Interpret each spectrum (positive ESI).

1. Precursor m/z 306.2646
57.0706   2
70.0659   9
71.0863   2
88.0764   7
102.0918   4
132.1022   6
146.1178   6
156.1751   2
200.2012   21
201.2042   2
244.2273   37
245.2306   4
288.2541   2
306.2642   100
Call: Tentatively 2-[2-[2-(2-hydroxyethoxy)ethyl-octylamino]ethoxy]ethanol, CCCCCCCCN(CCOCCO)CCOCCO (C16H35NO4, [M+H]+). RT = 1.8 min.
Peak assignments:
- 306.2642: C16H36NO4+ (precursor)
- 288.2541: C16H34NO3+ loss of H2O
- 244.2273: C14H30NO2+ loss of C2H6O2
- 200.2012: C12H26NO+
- 156.1751: C10H22N+
- 146.1178: C7H16NO2+
- 132.1022: C6H14NO2+
- 102.0918: C5H12NO+
- 88.0764: C4H10NO+
- 71.0863: C5H11+
- 70.0659: C4H8N+
- 57.0706: C4H9+
Chance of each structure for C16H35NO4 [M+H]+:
- 59% 2-[2-[2-(2-hydroxyethoxy)ethyl-octylamino]ethoxy]ethanol, CCCCCCCCN(CCOCCO)CCOCCO
- 41% not listed

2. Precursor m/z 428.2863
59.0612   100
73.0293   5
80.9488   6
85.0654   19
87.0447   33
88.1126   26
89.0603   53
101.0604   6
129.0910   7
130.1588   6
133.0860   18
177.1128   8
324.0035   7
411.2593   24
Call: Best ion formula, uncertain: C19H42NO9+. RT = 1.7 min.
Peak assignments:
- 411.2593: C19H39O9+ loss of NH3
- 177.1128: C8H17O4+
- 133.0860: C6H13O3+
- 129.0910: C7H13O2+
- 101.0604: C5H9O2+
- 89.0603: C4H9O2+
- 87.0447: C4H7O2+
- 85.0654: C5H9O+
- 73.0293: C3H5O2+

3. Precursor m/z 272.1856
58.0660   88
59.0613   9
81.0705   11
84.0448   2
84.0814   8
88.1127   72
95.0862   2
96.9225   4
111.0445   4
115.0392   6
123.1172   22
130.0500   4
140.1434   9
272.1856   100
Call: Likely formula C14H25NO4 ([M+H]+, ion C14H26NO4+). RT = 1.7 min.
Peak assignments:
- 272.1856: C14H26NO4+ (precursor)
- 140.1434: C9H18N+
- 130.0500: C5H8NO3+
- 123.1172: C9H15+
- 115.0392: C5H7O3+
- 111.0445: C6H7O2+
- 88.1127: C5H14N+
- 84.0814: C5H10N+
- 81.0705: C6H9+
- 58.0660: C3H8N+
Chance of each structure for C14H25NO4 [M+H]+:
- 28% CC1(C)CC(OC(=O)CCCC(=O)O)CC(C)(C)N1
- 20% COC(=O)CCC(=O)OC1CC(C)(C)NC(C)(C)C1
- 52% not listed

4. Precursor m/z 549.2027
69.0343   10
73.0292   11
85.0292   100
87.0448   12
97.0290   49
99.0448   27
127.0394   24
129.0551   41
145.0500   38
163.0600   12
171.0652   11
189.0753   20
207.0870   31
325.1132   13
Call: Best ion formula, uncertain: C20H37O17+. RT = 1.6 min.
Peak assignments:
- 325.1132: C12H21O10+
- 207.0870: C8H15O6+
- 189.0753: C8H13O5+
- 171.0652: C8H11O4+
- 163.0600: C6H11O5+
- 145.0500: C6H9O4+
- 129.0551: C6H9O3+
- 127.0394: C6H7O3+
- 99.0448: C5H7O2+
- 97.0290: C5H5O2+
- 87.0448: C4H7O2+
- 85.0292: C4H5O2+
- 73.0292: C3H5O2+
- 69.0343: C4H5O+
Chance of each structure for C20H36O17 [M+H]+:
- 9% COC1OC(COC2OC(CO)C(OC3OC(CO)C(O)C(O)C3O)C(O)C(O)C2O)C(O)C(O)C1O
- 3% OCCOC1OC(CO)C(O)C(O)C1OC1OC(CO)C(O)C(O)C1OC1OC(CO)C(O)C(O)C1O
- 88% not listed

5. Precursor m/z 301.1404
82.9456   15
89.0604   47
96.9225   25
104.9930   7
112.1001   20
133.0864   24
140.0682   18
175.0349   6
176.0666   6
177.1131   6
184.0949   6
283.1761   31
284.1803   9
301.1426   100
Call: The ion is C16H22NaO4+. Another ion of the same compound would help confirm this. RT = 1.7 min

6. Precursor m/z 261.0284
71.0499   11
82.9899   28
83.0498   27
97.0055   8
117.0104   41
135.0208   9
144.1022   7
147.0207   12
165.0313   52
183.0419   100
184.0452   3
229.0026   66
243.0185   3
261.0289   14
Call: Reads as calcium adduct ion (CaC8H13O7+). RT = 1.6 min

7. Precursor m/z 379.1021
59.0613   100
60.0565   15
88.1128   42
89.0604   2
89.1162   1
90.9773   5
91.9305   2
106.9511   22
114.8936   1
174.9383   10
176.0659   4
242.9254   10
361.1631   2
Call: Fragments with one fitting formula: 88.1128 C5H14N+, 59.0613 C2H7N2+. RT = 1.7 min

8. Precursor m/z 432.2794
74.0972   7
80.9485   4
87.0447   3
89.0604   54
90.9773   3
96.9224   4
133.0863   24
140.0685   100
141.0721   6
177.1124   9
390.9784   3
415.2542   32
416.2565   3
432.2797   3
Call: The ion is C18H42NO10+. Class: Organooxygen compounds. A better scan would help confirm this. RT = 1.7 min.
Peak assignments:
- 432.2797: C18H42NO10+ (precursor)
- 415.2542: C18H39O10+ loss of NH3
- 177.1124: C8H17O4+
- 133.0863: C6H13O3+
- 89.0604: C4H9O2+

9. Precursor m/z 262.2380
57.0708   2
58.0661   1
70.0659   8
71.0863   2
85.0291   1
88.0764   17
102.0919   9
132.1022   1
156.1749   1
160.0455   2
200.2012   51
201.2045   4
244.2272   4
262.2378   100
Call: Likely 2-[2-(2-hydroxyethoxy)ethyl-octylamino]ethanol, CCCCCCCCN(CCO)CCOCCO (C14H31NO3, [M+H]+). Class: Organonitrogen compounds. RT = 1.8 min.
Peak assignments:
- 262.2378: C14H32NO3+ (precursor)
- 244.2272: C14H30NO2+ loss of H2O
- 200.2012: C12H26NO+ loss of C2H6O2
- 102.0919: C5H12NO+
- 88.0764: C4H10NO+
- 71.0863: C5H11+
- 70.0659: C4H8N+
Chance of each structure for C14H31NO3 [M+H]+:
- 70% 2-[2-(2-hydroxyethoxy)ethyl-octylamino]ethanol, CCCCCCCCN(CCO)CCOCCO
- 30% not listed

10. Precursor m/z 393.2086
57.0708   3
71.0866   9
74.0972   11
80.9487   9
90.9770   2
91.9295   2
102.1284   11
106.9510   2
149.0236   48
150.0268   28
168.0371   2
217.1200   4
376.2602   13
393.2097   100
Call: Best ion formula, uncertain: C16H34NaO9+. Another ion of the same compound would help confirm this. RT = 1.7 min

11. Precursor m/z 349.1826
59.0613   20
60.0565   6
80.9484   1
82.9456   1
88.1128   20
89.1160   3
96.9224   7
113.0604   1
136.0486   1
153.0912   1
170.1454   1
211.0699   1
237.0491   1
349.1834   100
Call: Best ion formula, uncertain: C14H30NaO8+. Another ion of the same compound would help confirm this. RT = 1.7 min

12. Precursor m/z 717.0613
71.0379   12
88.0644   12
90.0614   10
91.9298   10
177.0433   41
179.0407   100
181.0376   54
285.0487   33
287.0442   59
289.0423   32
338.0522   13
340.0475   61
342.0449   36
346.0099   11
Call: Unassigned. RT = 1.6 min

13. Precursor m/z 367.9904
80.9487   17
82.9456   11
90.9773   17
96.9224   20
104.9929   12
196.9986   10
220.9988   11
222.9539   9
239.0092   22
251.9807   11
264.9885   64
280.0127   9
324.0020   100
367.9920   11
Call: Reads as iron adduct ion (FeC9H14NO11+). RT = 1.6 min

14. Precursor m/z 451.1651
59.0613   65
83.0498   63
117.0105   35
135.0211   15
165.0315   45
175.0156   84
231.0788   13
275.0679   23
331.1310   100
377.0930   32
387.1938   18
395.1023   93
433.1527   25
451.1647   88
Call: Best ion formula, uncertain: C19H33O8P2+. RT = 1.8 min.
Peak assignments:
- 451.1647: C19H33O8P2+ (precursor)
- 433.1527: C19H31O7P2+ loss of H2O
- 395.1023: C15H25O8P2+ loss of C4H8
- 377.0930: C15H23O7P2+ loss of C4H10O
- 231.0788: C10H16O4P+
- 175.0156: C6H8O4P+
- 165.0315: C5H10O4P+
- 135.0211: C4H8O3P+
- 83.0498: C5H7O+

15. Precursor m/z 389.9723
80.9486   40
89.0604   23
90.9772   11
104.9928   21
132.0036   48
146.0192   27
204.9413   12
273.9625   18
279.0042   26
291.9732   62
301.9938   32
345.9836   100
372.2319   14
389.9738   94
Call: Losses from the precursor: CO2 to 345.9836. Fragments with one fitting formula: 89.0604 C4H9O2+. Commonly read as 89.0604 (polyethylene glycol unit), though other structures fit. RT = 1.6 min

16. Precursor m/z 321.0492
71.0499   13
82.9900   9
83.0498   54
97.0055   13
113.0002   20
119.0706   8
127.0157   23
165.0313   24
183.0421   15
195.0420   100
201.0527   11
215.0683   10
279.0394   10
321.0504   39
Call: Fragments with one fitting formula: 119.0706 C5H11O3+. Candidate ion formulas, none certain: C8H19O9P2+, score 0.20; C10H14N2O8P+, score 0.08. RT = 1.7 min

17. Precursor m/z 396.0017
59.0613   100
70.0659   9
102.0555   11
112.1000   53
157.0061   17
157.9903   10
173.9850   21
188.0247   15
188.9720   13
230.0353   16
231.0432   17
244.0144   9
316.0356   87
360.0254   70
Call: Losses from the precursor: HCl to 360.0254, HPO3 to 316.0356. Fragments with one fitting formula: 102.0555 C4H8NO2+, 70.0659 C4H8N+, 59.0613 C2H7N2+. RT = 1.6 min

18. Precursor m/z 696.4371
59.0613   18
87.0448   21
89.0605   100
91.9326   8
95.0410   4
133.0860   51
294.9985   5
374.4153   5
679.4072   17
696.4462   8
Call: Likely HO-PEG15-OH, OCCOCCOCCOCCOCCOCCOCCOCCOCCOCCOCCOCCOCCOCCOCCO (C30H62O16, [M+NH4]+). Class: Organooxygen compounds. RT = 1.6 min.
Peak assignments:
- 696.4462: C30H66NO16+ (precursor)
- 133.0860: C6H13O3+
- 89.0605: C4H9O2+
- 87.0448: C4H7O2+
Chance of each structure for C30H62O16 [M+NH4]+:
- 85% HO-PEG15-OH, OCCOCCOCCOCCOCCOCCOCCOCCOCCOCCOCCOCCOCCOCCOCCO
- 15% not listed

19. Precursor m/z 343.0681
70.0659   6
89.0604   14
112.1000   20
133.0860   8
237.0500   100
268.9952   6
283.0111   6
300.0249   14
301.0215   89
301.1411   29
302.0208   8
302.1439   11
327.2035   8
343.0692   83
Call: Losses from the precursor: C3H6 to 301.0215. Fragments with one fitting formula: 89.0604 C4H9O2+, 70.0659 C4H8N+. RT = 1.7 min

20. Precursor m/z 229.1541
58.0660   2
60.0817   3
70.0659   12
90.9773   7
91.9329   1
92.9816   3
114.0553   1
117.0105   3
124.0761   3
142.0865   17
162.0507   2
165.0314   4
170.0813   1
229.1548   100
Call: Tentatively Tmap, CC(C(=O)N1CCCC1C(=O)[O-])[N+](C)(C)C (C11H21N2O3, [M]+). Class: Carboxylic acids and derivatives. RT = 1.7 min.
Peak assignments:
- 229.1548: C11H21N2O3+ (precursor)
- 170.0813: C8H12NO3+ loss of C3H9N
- 142.0865: C7H12NO2+ loss of C4H9NO
- 124.0761: C7H10NO+
- 114.0553: C5H8NO2+
- 70.0659: C4H8N+
- 60.0817: C3H10N+
- 58.0660: C3H8N+
Chance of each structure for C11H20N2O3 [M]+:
- 67% Tmap, CC(C(=O)N1CCCC1C(=O)[O-])[N+](C)(C)C
- 33% not listed

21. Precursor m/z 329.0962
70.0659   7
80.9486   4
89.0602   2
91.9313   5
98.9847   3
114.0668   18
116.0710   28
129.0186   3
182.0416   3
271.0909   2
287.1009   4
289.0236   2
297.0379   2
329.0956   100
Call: Likely formula C11H18N2O8 ([M+Na]+, ion C11H18N2NaO8+). Class: Carboxylic acids and derivatives. Another ion of the same compound would help confirm this. RT = 1.6 min.
Peak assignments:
- 329.0956: C11H18N2NaO8+ (precursor)
- 271.0909: C9H16N2NaO6+ loss of C2H2O2
- 129.0186: C5H5O4+
- 116.0710: C5H10NO2+
- 89.0602: C4H9O2+
- 70.0659: C4H8N+

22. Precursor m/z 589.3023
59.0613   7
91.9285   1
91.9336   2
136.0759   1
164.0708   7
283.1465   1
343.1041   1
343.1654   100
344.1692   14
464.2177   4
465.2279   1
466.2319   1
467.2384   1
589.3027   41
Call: Tentatively C=CC1=C(C)C(CC2=NC(=Cc3[nH]c(CC4NC(=O)C(C)=C4CC)c(C)c3CCC(=O)O)C(CCC(=O)O)=C2C)NC1=O (C33H40N4O6, [M+H]+). Class: Tetrapyrroles and derivatives. RT = 1.8 min.
Peak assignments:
- 589.3027: C33H41N4O6+ (precursor)
- 164.0708: C9H10NO2+
- 59.0613: C2H7N2+
Chance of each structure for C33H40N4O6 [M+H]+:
- 61% C=CC1=C(C)C(CC2=NC(=Cc3[nH]c(CC4NC(=O)C(C)=C4CC)c(C)c3CCC(=O)O)C(CCC(=O)O)=C2C)NC1=O
- 39% not listed

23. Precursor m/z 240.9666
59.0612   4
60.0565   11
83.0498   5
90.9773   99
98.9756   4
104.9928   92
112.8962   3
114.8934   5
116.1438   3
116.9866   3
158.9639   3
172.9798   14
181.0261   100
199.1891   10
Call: Reads as salt cluster ion (C4H5O6Na4+). RT = 1.7 min

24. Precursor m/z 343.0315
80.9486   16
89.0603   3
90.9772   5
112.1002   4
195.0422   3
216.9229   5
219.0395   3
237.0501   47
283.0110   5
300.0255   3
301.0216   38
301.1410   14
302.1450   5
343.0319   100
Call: Losses from the precursor: C2H2O to 301.0216. Fragments with one fitting formula: 89.0603 C4H9O2+. RT = 1.7 min

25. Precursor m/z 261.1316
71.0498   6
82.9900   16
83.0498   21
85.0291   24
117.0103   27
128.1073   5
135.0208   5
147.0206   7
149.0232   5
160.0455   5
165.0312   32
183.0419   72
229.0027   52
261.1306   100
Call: Best ion formula, uncertain: C10H22NaO6+. Another ion of the same compound would help confirm this. RT = 1.7 min

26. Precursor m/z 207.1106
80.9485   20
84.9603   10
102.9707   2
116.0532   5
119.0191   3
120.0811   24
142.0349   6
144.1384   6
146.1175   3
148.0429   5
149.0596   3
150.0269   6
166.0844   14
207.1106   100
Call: Unassigned. RT = 1.7 min

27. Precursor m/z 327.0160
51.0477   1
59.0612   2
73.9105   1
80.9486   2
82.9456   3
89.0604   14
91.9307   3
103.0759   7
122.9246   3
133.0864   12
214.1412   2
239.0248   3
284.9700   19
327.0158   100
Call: Losses from the precursor: C3H6 to 284.9700. Fragments with one fitting formula: 89.0604 C4H9O2+, 59.0612 C2H7N2+. Commonly read as 89.0604 (polyethylene glycol unit), though other structures fit. RT = 1.7 min

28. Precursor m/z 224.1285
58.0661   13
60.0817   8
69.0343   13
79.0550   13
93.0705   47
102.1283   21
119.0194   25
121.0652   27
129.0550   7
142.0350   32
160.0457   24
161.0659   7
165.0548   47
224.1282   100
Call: Best ion formula, uncertain: C12H18NO3+. RT = 1.7 min.
Peak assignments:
- 224.1282: C12H18NO3+ (precursor)
- 165.0548: C9H9O3+ loss of C3H9N
- 129.0550: C6H9O3+ loss of C6H9N
- 121.0652: C8H9O+
- 93.0705: C7H9+
- 79.0550: C6H7+
- 69.0343: C4H5O+
- 60.0817: C3H10N+
- 58.0661: C3H8N+

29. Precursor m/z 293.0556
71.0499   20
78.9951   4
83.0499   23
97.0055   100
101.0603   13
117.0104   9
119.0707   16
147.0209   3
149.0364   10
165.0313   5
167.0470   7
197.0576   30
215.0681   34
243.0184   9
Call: Likely formula C7H18O8P2 ([M+H]+, ion C7H19O8P2+). Class: Organic phosphonic acids and derivatives. A better scan would help confirm this. RT = 1.6 min.
Peak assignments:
- 243.0184: C6H13O6P2+ loss of CH6O2
- 197.0576: C6H14O5P+ loss of CH5O3P
- 167.0470: C5H12O4P+
- 165.0313: C5H10O4P+
- 149.0364: C5H10O3P+
- 119.0707: C5H11O3+
- 101.0603: C5H9O2+
- 97.0055: CH6O3P+
- 83.0499: C5H7O+
- 71.0499: C4H7O+
Chance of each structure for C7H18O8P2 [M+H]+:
- 37% CP(=O)(O)OCC(CO)(CO)COP(C)(=O)O
- 63% not listed

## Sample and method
Source: Homo sapiens
Acquired on: Q-Exactive
Preparation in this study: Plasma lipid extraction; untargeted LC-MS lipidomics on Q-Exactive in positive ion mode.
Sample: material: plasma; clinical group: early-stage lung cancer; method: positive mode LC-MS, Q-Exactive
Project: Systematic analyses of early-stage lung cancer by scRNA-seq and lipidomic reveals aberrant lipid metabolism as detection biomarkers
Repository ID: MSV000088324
